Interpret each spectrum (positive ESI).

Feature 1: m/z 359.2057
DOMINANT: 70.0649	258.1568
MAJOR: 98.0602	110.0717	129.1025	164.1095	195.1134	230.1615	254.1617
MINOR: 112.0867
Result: Losses from the precursor: C5H7NO3 to 230.1615. Fragments with one fitting formula: 112.0867 C5H10N3+, 70.0649 C4H8N+. Possible markers: 70.0649 (proline immonium). RT 129 s.

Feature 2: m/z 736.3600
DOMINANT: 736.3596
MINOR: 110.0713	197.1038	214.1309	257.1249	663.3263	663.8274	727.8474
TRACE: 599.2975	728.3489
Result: Fragments with one fitting formula: 110.0713 C5H8N3+. Possible markers: 110.0713 (histidine immonium). RT 54 s.

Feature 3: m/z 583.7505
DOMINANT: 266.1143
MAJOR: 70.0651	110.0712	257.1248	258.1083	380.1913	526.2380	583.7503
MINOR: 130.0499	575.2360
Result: Fragments with one fitting formula: 130.0499 C5H8NO3+, 110.0712 C5H8N3+, 70.0651 C4H8N+. Possible markers: 110.0712 (histidine immonium), 70.0651 (proline immonium). RT 122 s.

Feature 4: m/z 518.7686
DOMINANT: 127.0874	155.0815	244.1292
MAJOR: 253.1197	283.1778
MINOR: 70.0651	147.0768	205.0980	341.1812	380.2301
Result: Fragments with one fitting formula: 127.0874 C6H11N2O+, 70.0651 C4H8N+. Possible markers: 70.0651 (proline immonium). RT 85 s.

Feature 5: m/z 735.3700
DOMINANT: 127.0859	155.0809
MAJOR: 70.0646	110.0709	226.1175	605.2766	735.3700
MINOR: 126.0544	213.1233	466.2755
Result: Fragments with one fitting formula: 110.0709 C5H8N3+, 70.0646 C4H8N+. Possible markers: 110.0709 (histidine immonium), 70.0646 (proline immonium). RT 160 s.

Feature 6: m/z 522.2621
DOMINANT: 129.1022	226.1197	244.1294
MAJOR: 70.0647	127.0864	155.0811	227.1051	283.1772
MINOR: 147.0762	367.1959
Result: Fragments with one fitting formula: 147.0762 C5H11N2O3+, 70.0647 C4H8N+. Possible markers: 70.0647 (proline immonium). RT 51 s.

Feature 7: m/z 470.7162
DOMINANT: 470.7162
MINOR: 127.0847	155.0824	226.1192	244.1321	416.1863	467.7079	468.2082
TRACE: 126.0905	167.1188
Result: Fragments with one fitting formula: 167.1188 C9H15N2O+. RT 87 s.

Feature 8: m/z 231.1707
DOMINANT: 72.0812 [C4H10N+]
MAJOR: 86.0967 [C5H12N+]	116.0707 [C5H10NO2+]
MINOR: 70.0650 [C4H8N+]	110.0702	132.1030 [C6H14NO2+]	154.9440
TRACE: 107.0102	127.0857	135.0244
Result: C11H23N2O3+; most likely C11H22N2O3 as [M+H]+. No structure assigned. Class: Carboxylic acids and derivatives. A better scan would help confirm this. RT 96 s.
Chance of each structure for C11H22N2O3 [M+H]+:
- Valylleucine, CC(C)CC(NC(=O)C(N)C(C)C)C(=O)O, p=0.07
- ValylIsoleucine, CCC(C)C(NC(=O)C(N)C(C)C)C(=O)O, p=0.04
- none of these, p=0.89

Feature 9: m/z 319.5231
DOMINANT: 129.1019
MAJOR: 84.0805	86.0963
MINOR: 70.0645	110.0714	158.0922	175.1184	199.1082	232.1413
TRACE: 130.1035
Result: Fragments with one fitting formula: 86.0963 C5H12N+, 84.0805 C5H10N+, 70.0645 C4H8N+. Possible markers: 86.0963 (leucine or isoleucine immonium), 84.0805 (lysine or pipecolate immonium), 70.0645 (proline immonium). RT 133 s.

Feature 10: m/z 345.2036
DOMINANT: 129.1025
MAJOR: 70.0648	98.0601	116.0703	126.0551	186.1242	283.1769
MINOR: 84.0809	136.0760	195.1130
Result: Fragments with one fitting formula: 136.0760 C8H10NO+, 116.0703 C5H10NO2+, 84.0809 C5H10N+, 70.0648 C4H8N+. Possible markers: 136.0760 (tyrosine immonium), 84.0809 (lysine or pipecolate immonium), 70.0648 (proline immonium). RT 91 s.

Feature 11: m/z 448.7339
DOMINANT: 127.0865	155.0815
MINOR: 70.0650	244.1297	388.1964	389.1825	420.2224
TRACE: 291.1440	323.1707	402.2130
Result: Fragments with one fitting formula: 70.0650 C4H8N+. Possible markers: 70.0650 (proline immonium). RT 86 s.

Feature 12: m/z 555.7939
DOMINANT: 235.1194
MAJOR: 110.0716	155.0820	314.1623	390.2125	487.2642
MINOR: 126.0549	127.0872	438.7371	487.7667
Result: Fragments with one fitting formula: 127.0872 C6H11N2O+. RT 65 s.

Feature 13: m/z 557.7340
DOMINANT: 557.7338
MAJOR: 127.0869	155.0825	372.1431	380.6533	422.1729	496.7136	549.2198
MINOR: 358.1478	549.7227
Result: Fragments with one fitting formula: 127.0869 C6H11N2O+. RT 80 s.

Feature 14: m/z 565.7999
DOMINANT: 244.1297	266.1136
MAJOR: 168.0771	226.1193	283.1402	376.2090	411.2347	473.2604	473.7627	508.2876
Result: Unknown. RT 134 s.

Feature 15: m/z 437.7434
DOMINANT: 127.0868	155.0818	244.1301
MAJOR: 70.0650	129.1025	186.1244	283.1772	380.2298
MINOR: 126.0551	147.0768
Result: Fragments with one fitting formula: 147.0768 C5H11N2O3+, 70.0650 C4H8N+. Possible markers: 70.0650 (proline immonium). RT 73 s.

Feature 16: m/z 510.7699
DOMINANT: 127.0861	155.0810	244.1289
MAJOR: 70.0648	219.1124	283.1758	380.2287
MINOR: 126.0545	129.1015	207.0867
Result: Fragments with one fitting formula: 70.0648 C4H8N+. Possible markers: 70.0648 (proline immonium). RT 143 s.

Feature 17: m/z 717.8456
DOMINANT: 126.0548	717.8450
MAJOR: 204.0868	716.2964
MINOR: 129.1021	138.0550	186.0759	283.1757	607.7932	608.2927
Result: Not annotated. RT 132 s.

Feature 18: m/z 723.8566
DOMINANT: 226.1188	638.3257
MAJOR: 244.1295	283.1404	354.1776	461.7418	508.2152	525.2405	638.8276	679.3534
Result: Unassigned. RT 132 s.

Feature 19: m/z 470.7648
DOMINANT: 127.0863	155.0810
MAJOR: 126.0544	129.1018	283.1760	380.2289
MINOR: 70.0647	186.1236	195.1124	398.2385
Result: Fragments with one fitting formula: 70.0647 C4H8N+. Possible markers: 70.0647 (proline immonium). RT 157 s.

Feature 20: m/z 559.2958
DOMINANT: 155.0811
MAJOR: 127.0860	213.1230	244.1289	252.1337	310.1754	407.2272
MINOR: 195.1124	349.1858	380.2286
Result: Not annotated. RT 156 s.

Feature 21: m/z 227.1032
DOMINANT: 84.0443 [C4H6NO+]	116.0704 [C5H10NO2+]
MAJOR: 70.0650 [C4H8N+]
MINOR: 110.0717
TRACE: 85.0464	131.0006	181.0976 [C9H13N2O2+]	209.0927 [C10H13N2O3+]	209.1289	227.1054 [C10H15N2O4+ (precursor)]
Result: Tentatively PyroGlu-Pro, O=C1CCC(C(=O)N2CCCC2C(=O)O)N1 or a related isomer (C10H14N2O4, [M+H]+). RT 45 s.
Chance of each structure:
- PyroGlu-Pro, O=C1CCC(C(=O)N2CCCC2C(=O)O)N1 as [M+H]+, p=0.56
- Glu-Pro, NC(CCC(=O)O)C(=O)N1CCCC1C(=O)O as [M+H-H2O]+, p=0.06
- none of these, p=0.38

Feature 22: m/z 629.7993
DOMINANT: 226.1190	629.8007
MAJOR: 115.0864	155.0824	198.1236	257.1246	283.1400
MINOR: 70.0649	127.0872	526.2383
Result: Fragments with one fitting formula: 127.0872 C6H11N2O+, 115.0864 C5H11N2O+, 70.0649 C4H8N+. Possible markers: 70.0649 (proline immonium). RT 50 s.

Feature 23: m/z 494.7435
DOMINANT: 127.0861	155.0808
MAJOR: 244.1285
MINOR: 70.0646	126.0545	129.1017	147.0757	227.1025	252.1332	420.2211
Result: Fragments with one fitting formula: 147.0757 C5H11N2O3+, 70.0646 C4H8N+. Possible markers: 70.0646 (proline immonium). RT 145 s.

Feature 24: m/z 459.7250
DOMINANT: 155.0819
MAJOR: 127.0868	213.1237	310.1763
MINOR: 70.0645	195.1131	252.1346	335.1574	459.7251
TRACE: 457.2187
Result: Fragments with one fitting formula: 127.0868 C6H11N2O+, 70.0645 C4H8N+. RT 88 s.

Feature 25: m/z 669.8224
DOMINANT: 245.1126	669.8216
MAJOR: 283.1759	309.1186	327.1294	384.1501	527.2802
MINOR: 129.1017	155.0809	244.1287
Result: No annotation. RT 155 s.

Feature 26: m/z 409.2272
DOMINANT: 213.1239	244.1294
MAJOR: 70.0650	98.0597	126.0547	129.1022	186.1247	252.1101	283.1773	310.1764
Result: Fragments with one fitting formula: 70.0650 C4H8N+. Possible markers: 70.0650 (proline immonium). RT 89 s.

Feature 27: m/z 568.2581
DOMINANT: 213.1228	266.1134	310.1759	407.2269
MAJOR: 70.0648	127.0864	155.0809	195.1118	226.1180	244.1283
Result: Fragments with one fitting formula: 70.0648 C4H8N+. Possible markers: 70.0648 (proline immonium). RT 144 s.

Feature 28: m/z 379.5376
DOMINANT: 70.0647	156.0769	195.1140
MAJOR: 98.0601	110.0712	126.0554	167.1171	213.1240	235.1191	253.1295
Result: Fragments with one fitting formula: 126.0554 C6H8NO2+, 110.0712 C5H8N3+, 70.0647 C4H8N+. Possible markers: 110.0712 (histidine immonium), 70.0647 (proline immonium). RT 127 s.

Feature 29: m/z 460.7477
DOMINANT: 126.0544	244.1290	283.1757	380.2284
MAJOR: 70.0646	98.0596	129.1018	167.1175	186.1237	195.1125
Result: Fragments with one fitting formula: 70.0646 C4H8N+. Possible markers: 70.0646 (proline immonium). RT 142 s.

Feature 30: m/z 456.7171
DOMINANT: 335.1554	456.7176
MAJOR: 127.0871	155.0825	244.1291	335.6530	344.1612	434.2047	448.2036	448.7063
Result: Fragments with one fitting formula: 127.0871 C6H11N2O+. RT 76 s.

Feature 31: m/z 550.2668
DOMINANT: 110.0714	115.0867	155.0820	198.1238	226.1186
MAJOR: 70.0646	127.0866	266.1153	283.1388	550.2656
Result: Fragments with one fitting formula: 115.0867 C5H11N2O+, 70.0646 C4H8N+. Possible markers: 70.0646 (proline immonium). RT 136 s.

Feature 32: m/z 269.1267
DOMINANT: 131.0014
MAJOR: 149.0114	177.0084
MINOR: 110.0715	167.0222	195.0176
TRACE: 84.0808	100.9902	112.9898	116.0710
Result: Ion formula C14H18N2NaO2+; adduct and structure open. Another ion of the same compound would help confirm this. Much of the strong signal is not assigned to this ion. RT 121 s.

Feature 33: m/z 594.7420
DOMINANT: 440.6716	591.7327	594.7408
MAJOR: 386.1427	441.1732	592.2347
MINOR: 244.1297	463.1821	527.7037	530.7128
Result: No confident match or formula. RT 126 s.

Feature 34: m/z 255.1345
DOMINANT: 137.0712 [C7H9N2O+]
MAJOR: 95.0605 [C5H7N2+]	237.1240 [C12H17N2O3+]	255.1341 [C12H19N2O4+ (precursor)]
MINOR: 101.0590 [C5H9O2+]	155.0818	195.1137 [C10H15N2O2+]
TRACE: 83.0498 [C5H7O+]	100.0748	138.0745
Result: Best ion formula, uncertain: C12H19N2O4+. This spectrum alone may not be enough to confirm it. RT 46 s.

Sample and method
Sample origin: Homo sapiens
Instrument: maXis
Material: saliva
Extract: methanol
Time: time point 6
Data set: SEED - Saliva Metabolomics
Keywords: SEED, Saliva
